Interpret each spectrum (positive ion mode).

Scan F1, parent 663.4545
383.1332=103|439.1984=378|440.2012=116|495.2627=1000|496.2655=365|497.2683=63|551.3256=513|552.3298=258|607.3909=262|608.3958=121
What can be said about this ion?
Composition C42H64O4P+; not identified further. This scan alone may not settle the call. RT = 8.3 min

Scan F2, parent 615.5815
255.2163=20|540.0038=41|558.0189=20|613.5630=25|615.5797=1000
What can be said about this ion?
Best ion formula, uncertain: C38H76N2NaO2+. This scan alone may not settle the call. RT = 8.8 min

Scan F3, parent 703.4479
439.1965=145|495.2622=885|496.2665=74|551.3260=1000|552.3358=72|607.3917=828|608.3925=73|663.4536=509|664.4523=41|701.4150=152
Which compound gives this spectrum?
Best ion formula, uncertain: C42H65NaO5P+. Estimated probability 0.87. RT = 8.4 min.
Fragment ions: 495.2622 C28H41NaO4P+; 551.3260 C32H49NaO4P+; 607.3917 C38H56O4P+ (C4H9NaO lost)

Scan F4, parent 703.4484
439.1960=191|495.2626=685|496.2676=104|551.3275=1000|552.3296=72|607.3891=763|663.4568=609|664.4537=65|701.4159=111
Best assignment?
Best ion formula, uncertain: C42H65NaO5P+. Estimated probability 0.87. RT = 8.5 min.
Fragment ions: 495.2626 C28H41NaO4P+

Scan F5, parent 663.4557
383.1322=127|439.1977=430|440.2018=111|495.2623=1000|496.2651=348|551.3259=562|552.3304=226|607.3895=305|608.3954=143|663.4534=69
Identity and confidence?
Composition C42H64O4P+; not identified further. This scan alone may not settle the call. RT = 8.3 min

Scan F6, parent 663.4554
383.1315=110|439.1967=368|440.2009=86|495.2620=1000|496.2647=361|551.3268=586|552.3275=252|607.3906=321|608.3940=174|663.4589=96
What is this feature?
Composition C42H64O4P+; not identified further. This scan alone may not settle the call. RT = 8.3 min

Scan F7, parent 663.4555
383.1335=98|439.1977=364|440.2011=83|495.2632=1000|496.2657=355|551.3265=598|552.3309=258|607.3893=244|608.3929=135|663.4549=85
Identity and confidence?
Composition C42H64O4P+; not identified further. This scan alone may not settle the call. RT = 8.4 min

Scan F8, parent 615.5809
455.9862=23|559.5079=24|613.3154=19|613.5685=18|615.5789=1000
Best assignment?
Reads as inorganic or metal-containing ion. Estimated probability 0.65. RT = 8.8 min

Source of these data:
Source: Staphylococcus sp.
Acquired on: impact HD
Preparation in this study: Cultures in TSB extracted by SPE Oasis HLB 96-well plate, eluted with 100% MeOH, resuspended in 80% MeOH with 1 uM amitriptyline. UPLC Kinetex C18 column, Bruker Maxis Impact Q-TOF, ESI positive mode.
Medium: TSB
Material: culture extract of skin isolate
Setting: human skin isolate
Extract: SPE HLB, 100% MeOH elution
Project: Human Skin Microbiome Isolates
Accession: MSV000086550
